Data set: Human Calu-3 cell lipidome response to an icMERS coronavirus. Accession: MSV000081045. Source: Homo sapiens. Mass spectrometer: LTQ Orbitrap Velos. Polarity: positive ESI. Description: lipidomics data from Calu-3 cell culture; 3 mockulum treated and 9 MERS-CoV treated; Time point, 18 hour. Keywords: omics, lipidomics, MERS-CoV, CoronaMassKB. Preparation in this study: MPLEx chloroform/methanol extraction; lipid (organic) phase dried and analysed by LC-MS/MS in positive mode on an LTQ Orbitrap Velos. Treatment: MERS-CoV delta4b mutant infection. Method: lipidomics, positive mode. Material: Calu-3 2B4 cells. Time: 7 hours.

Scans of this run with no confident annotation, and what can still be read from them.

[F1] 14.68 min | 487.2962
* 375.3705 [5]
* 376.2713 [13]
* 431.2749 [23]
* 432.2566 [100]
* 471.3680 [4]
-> Ion C29H44O4P+, likely [M+H]+ of C29H43O4P; structure open. A better scan would help confirm this. Estimated probability 0.87.
Structure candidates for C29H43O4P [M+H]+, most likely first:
CC(C)(C)c1cc2c(c(C(C)(C)C)c1)OP(=O)(O)Oc1c(cc(C(C)(C)C)cc1C(C)(C)C)C2, p=0.43
CC(C)(C)c1ccc2c(C(C)(C)C)c1Cc1c(C(C)(C)C)ccc(c1C(C)(C)C)OP(=O)(O)O2, p=0.03
COP1(=O)Oc2c(cc(C(C)(C)C)cc2C(C)(C)C)-c2cc(C(C)(C)C)cc(C(C)(C)C)c2O1, p=0.03
CC(C)(C)c1cc2c(c(C(C)(C)C)c1)Cc1c(cc(C(C)(C)C)cc1C(C)(C)C)OP(=O)(O)O2, p=0.03
none of these, p=0.48

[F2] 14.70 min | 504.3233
* 319.1095 [5] C17H20O4P+
* 375.1721 [100] C21H28O4P+
* 431.2346 [60] C25H36O4P+ (loss of C4H11N)
* 487.2972 [18] C29H44O4P+ (loss of NH3)
-> Best ion formula, uncertain: C29H47NO4P+. Estimated probability 0.59.
Structure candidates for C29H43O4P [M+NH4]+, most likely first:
CC(C)(C)c1cc2c(c(C(C)(C)C)c1)OP(=O)(O)Oc1c(cc(C(C)(C)C)cc1C(C)(C)C)C2, p=0.47
none of these, p=0.53

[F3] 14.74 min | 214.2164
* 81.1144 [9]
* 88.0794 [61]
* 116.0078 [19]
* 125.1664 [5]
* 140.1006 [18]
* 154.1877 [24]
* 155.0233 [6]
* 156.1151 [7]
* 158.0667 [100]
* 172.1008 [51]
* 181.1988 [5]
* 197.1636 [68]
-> Best ion formula, uncertain: C13H28NO+. A better scan would help confirm this. Some main peaks are unassigned, so the spectrum may be mixed.

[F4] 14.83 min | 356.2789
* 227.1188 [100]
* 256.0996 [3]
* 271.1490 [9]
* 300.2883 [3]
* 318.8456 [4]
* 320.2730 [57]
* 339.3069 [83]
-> Ion formula C20H38NO4+; adduct and structure open. A better scan would help confirm this. Some main peaks are unassigned, so the spectrum may be mixed.

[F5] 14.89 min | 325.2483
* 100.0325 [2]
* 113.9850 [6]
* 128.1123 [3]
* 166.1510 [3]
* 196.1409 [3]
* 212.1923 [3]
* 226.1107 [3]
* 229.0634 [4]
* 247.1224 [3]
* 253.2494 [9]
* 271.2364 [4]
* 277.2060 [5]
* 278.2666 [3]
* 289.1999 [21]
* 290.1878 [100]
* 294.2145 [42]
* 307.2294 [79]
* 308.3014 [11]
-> Best ion formula, uncertain: C18H33N2O3+. Another ion of the same compound would help confirm this. Some main peaks are unassigned, so the spectrum may be mixed.

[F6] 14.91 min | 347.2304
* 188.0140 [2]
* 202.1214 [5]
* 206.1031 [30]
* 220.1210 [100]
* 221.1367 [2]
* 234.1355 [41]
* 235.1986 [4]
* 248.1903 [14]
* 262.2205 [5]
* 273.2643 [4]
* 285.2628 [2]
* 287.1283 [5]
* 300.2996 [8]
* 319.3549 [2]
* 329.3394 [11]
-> Best ion formula, uncertain: C18H32N2NaO3+. Another ion of the same compound would help confirm this.

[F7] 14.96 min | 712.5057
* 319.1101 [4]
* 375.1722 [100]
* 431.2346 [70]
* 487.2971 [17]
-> Candidate ion formulas, none certain: C43H71NO5P+ 0.29.

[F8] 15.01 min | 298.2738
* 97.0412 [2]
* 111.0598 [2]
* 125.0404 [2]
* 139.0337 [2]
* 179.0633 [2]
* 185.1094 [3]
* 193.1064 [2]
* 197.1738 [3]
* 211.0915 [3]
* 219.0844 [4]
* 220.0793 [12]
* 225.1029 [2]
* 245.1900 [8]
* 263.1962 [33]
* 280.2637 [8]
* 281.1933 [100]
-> Best ion formula, uncertain: C18H36NO2+. Some main peaks are unassigned, so the spectrum may be mixed.

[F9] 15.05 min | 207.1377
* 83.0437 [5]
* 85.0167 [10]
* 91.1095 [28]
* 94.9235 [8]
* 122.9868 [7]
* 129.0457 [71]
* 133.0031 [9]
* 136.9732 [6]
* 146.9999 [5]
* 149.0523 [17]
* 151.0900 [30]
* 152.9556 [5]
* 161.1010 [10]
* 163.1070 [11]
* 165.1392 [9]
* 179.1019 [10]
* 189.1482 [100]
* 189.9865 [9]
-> Ion formula C13H19O2+; adduct and structure open. A better scan would help confirm this. Some main peaks are unassigned, so the spectrum may be mixed.

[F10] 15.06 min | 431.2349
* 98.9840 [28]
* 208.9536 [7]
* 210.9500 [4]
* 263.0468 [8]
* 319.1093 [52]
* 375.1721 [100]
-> Candidate ion formulas, none certain: C25H36O4P+ 0.23. Precursor loses C4H8 to 375.1721.

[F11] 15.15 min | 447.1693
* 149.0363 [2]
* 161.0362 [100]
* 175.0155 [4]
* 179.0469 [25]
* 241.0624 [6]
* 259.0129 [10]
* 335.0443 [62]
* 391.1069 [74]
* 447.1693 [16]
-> Candidate ion formulas, none certain: C20H33O7P2+ 0.42; C25H29NaO4P+ 0.11. Precursor loses C4H8 to 391.1069.

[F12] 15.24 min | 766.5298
* 121.0647 [11] C8H9O+
* 131.0705 [10] C6H11O3+
* 133.0860 [100] C6H13O3+
* 147.0806 [9] C10H11O+
* 165.0914 [11] C10H13O2+
* 175.0966 [7] C8H15O4+
* 177.1122 [31] C8H17O4+
* 191.1071 [6] C12H15O2+
* 193.1231 [4] C12H17O2+
* 209.1178 [9] C12H17O3+
* 221.1372 [6]
* 247.2057 [42] C17H27O+
* 273.2225 [10] C19H29O+
* 291.2320 [81] C19H31O2+
* 317.2466 [6] C21H33O2+
* 335.2571 [6] C21H35O3+
* 531.2569 [4]
* 668.4703 [6]
-> [M+NH4]+ of C39H72O13; a weak lead is CCCCCCCCCc1ccc(OCCOCCOCCOCCOCCOCCOCCOCCOCCOCCOCCOCCO)cc1 or something close to it. Estimated probability 0.52.
Structure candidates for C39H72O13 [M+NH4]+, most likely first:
CCCCCCCCCc1ccc(OCCOCCOCCOCCOCCOCCOCCOCCOCCOCCOCCOCCO)cc1, p=0.36
CCC(C)CCC(CC)c1ccc(OCCOCCOCCOCCOCCOCCOCCOCCOCCOCCOCCOCCO)cc1, p=0.04
CCCCCCC(C)(C)c1ccc(OCCOCCOCCOCCOCCOCCOCCOCCOCCOCCOCCOCCO)cc1, p=0.03
none of these, p=0.57

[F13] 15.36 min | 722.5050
* 119.0492 [4]
* 121.0649 [33] C8H9O+
* 128.9536 [20]
* 130.0182 [4]
* 133.0860 [72] C6H13O3+
* 135.0806 [11] C9H11O+
* 147.0805 [23] C10H11O+
* 149.0963 [14] C10H13O+
* 163.1116 [12] C11H15O+
* 165.0908 [19] C10H13O2+
* 171.7935 [4]
* 177.1141 [6]
* 177.1280 [5] C12H17O+
* 247.2058 [100] C17H27O+
* 273.2216 [4] C19H29O+
* 291.2323 [54] C19H31O2+
* 368.1332 [4] C17H22NO8+
* 381.4711 [4]
-> [M+NH4]+ of C37H68O12; a weak lead is CCCCCCCCCc1ccc(OCCOCCOCCOCCOCCOCCOCCOCCOCCOCCOCCO)cc1 or something close to it. Estimated probability 0.52.
Structure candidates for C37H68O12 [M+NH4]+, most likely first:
CCCCCCCCCc1ccc(OCCOCCOCCOCCOCCOCCOCCOCCOCCOCCOCCO)cc1, p=0.39
CCCCCCC(C)(C)c1ccc(OCCOCCOCCOCCOCCOCCOCCOCCOCCOCCOCCO)cc1, p=0.05
CCC(C)CCC(CC)c1ccc(OCCOCCOCCOCCOCCOCCOCCOCCOCCOCCOCCO)cc1, p=0.05
CCCCCC(C)(CC)c1ccc(OCCOCCOCCOCCOCCOCCOCCOCCOCCOCCOCCO)cc1, p=0.04
none of these, p=0.47

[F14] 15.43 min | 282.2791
* 95.0854 [9] C7H11+
* 97.1011 [14] C7H13+
* 100.0756 [6] C5H10NO+
* 109.1012 [8] C8H13+
* 111.1168 [10] C8H15+
* 114.0913 [11] C6H12NO+
* 121.1013 [7] C9H13+
* 128.1072 [8] C7H14NO+
* 135.1170 [12] C10H15+
* 139.1119 [5] C9H15O+
* 142.1229 [6] C8H16NO+
* 149.1326 [11] C11H17+
* 156.1385 [5] C9H18NO+
* 163.1483 [7]
* 177.1641 [5]
* 247.2425 [35] C18H31+ (loss of H2O + NH3)
* 265.2529 [31] C18H33O+ (loss of NH3)
* 282.2795 [100] C18H36NO+ precursor
-> A weak lead: FA 18:1 amide, C18H35NO, [M+H]+. Estimated probability 0.61.

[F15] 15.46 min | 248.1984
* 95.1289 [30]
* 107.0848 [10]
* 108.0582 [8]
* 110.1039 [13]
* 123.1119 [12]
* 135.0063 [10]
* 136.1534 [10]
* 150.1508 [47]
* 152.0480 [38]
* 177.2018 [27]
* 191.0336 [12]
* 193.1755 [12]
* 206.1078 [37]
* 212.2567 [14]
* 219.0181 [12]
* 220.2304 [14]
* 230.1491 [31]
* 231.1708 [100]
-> Ion formula C14H27NNaO+; adduct and structure open. Another ion of the same compound would help confirm this. Some main peaks are unassigned, so the spectrum may be mixed.

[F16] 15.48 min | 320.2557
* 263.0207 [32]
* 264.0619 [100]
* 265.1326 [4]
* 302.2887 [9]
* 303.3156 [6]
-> Ion formula C18H35NNaO2+; adduct and structure open. Another ion of the same compound would help confirm this. Some main peaks are unassigned, so the spectrum may be mixed.

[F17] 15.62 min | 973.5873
* 263.0453 [5] C6H17O7P2+
* 319.1347 [12]
* 375.2204 [57] C19H37O3P2+
* 431.2759 [45]
* 487.3551 [100] C27H52O5P+
-> Best ion formula, uncertain: C58H87O8P2+. A better scan would help confirm this. Estimated probability 0.82.
Structure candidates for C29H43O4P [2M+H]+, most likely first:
CC(C)(C)c1cc2c(c(C(C)(C)C)c1)OP(=O)(O)Oc1c(cc(C(C)(C)C)cc1C(C)(C)C)C2, p=0.30
none of these, p=0.70

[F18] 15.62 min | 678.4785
* 121.0647 [38] C8H9O+
* 133.0860 [77] C6H13O3+
* 135.0804 [10] C9H11O+
* 147.0808 [24] C10H11O+
* 149.0963 [15] C10H13O+
* 163.1123 [11] C11H15O+
* 165.0914 [21] C10H13O2+
* 177.1125 [7] C8H17O4+
* 247.2058 [97] C17H27O+
* 291.2321 [57] C19H31O2+
* 409.1749 [67]
* 410.1784 [91]
* 411.1799 [7]
* 471.1303 [11]
* 472.1342 [22]
* 621.2336 [14]
* 622.2387 [100]
* 623.2430 [17]
-> Ion formula C35H68NO11+; adduct and structure open. Estimated probability 0.98.

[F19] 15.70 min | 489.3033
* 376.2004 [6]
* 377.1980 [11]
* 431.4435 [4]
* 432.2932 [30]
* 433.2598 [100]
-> Best ion formula, uncertain: C29H44O4P+. The selected precursor is its M+2 isotope peak.

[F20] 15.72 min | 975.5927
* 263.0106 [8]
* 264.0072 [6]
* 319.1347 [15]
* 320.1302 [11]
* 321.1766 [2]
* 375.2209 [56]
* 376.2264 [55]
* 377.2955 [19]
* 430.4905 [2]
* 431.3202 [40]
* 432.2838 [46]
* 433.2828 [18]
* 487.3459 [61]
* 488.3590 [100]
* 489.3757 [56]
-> Best ion formula, uncertain: C58H87O8P2+. The selected precursor is its M+2 isotope peak. Estimated probability 0.72.

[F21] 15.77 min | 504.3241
* 319.1094 [7] C17H20O4P+
* 375.1723 [100] C21H28O4P+
* 431.2347 [68] C25H36O4P+ (loss of C4H11N)
* 487.2974 [19] C29H44O4P+ (loss of NH3)
-> Best ion formula, uncertain: C29H47NO4P+. Estimated probability 0.59.
Structure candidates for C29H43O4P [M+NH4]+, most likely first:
CC(C)(C)c1cc2c(c(C(C)(C)C)c1)OP(=O)(O)Oc1c(cc(C(C)(C)C)cc1C(C)(C)C)C2, p=0.47
none of these, p=0.53

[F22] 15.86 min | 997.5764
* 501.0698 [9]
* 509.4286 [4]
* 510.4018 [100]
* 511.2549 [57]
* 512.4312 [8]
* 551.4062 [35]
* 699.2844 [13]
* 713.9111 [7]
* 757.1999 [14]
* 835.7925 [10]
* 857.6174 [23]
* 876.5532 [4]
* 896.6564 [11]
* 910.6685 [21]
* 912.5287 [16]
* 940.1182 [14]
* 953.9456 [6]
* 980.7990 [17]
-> Best ion formula, uncertain: C52H87N2O12S2+. The selected precursor is its M+2 isotope peak. Estimated probability 0.63.

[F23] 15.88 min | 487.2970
* 319.1098 [19] C17H20O4P+
* 375.1726 [100] C21H28O4P+
* 431.2351 [15] C25H36O4P+ (loss of C4H8)
-> Tentatively CC(C)(C)c1cc2c(c(C(C)(C)C)c1)OP(=O)(O)Oc1c(cc(C(C)(C)C)cc1C(C)(C)C)C2 (C29H43O4P, [M+H]+). Estimated probability 0.54.
Structure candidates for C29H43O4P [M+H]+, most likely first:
CC(C)(C)c1cc2c(c(C(C)(C)C)c1)OP(=O)(O)Oc1c(cc(C(C)(C)C)cc1C(C)(C)C)C2, p=0.54
CC(C)(C)c1ccc2c(C(C)(C)C)c1Cc1c(C(C)(C)C)ccc(c1C(C)(C)C)OP(=O)(O)O2, p=0.04
COP1(=O)Oc2c(cc(C(C)(C)C)cc2C(C)(C)C)-c2cc(C(C)(C)C)cc(C(C)(C)C)c2O1, p=0.04
CC(C)(C)c1cc2c(c(C(C)(C)C)c1)Cc1c(cc(C(C)(C)C)cc1C(C)(C)C)OP(=O)(O)O2, p=0.04
none of these, p=0.34

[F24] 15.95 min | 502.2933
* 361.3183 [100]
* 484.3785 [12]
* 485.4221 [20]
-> Best ion formula, uncertain: C25H45NO7P+. A better scan would help confirm this.

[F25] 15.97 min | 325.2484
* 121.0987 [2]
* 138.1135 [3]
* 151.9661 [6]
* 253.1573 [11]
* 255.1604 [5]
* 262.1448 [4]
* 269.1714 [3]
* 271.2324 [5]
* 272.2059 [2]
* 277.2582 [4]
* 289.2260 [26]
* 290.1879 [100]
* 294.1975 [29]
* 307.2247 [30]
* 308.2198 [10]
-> Best ion formula, uncertain: C18H33N2O3+. A better scan would help confirm this. Some main peaks are unassigned, so the spectrum may be mixed.
